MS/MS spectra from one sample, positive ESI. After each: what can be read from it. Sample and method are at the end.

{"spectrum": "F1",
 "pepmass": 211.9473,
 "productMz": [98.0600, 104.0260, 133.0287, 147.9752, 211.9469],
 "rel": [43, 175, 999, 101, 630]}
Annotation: Tentative formulas, best first: C5H8BrClNO+ (score 0.09, explains 100%). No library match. Observed at 128 s.

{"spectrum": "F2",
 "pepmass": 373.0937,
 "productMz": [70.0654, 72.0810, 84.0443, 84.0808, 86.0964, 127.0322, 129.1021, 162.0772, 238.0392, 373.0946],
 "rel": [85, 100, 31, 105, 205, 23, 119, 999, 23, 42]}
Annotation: Low-mass fragments fit 162.0772 C7H8N5+, 129.1021 C6H13N2O+, 86.0964 C5H12N+, 84.0808 C5H10N+, 72.0810 C4H10N+, 70.0654 C4H8N+. Commonly read as 86.0964 (leucine or isoleucine immonium), though other structures fit. Tentative formulas, best first: C14H19Cl2N6O2+ (score 0.12, explains 89%). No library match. Observed at 129 s.

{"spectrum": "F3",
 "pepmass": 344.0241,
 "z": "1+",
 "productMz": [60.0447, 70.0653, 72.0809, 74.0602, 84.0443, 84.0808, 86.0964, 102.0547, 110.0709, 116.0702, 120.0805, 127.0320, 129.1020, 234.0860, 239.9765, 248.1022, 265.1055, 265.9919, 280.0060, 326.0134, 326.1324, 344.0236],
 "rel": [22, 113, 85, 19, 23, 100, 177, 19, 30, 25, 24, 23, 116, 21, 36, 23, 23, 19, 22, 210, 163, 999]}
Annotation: Mass differences fit H2O to 326.0134. Low-mass fragments fit 129.1020 C6H13N2O+, 120.0805 C8H10N+, 116.0702 C5H10NO2+, 110.0709 C5H8N3+, 102.0547 C4H8NO2+, 86.0964 C5H12N+, 84.0808 C5H10N+, 84.0443 C4H6NO+, 74.0602 C3H8NO+, 72.0809 C4H10N+, 70.0653 C4H8N+, 60.0447 C2H6NO+. Commonly read as 86.0964 (leucine or isoleucine immonium), 84.0808 (lysine or pipecolate immonium), 70.0653 (proline immonium), though other structures fit. No confident formula. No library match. Observed at 130 s.

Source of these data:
Source given for the study: environmental samples
Mass spectrometer: Q Exactive
This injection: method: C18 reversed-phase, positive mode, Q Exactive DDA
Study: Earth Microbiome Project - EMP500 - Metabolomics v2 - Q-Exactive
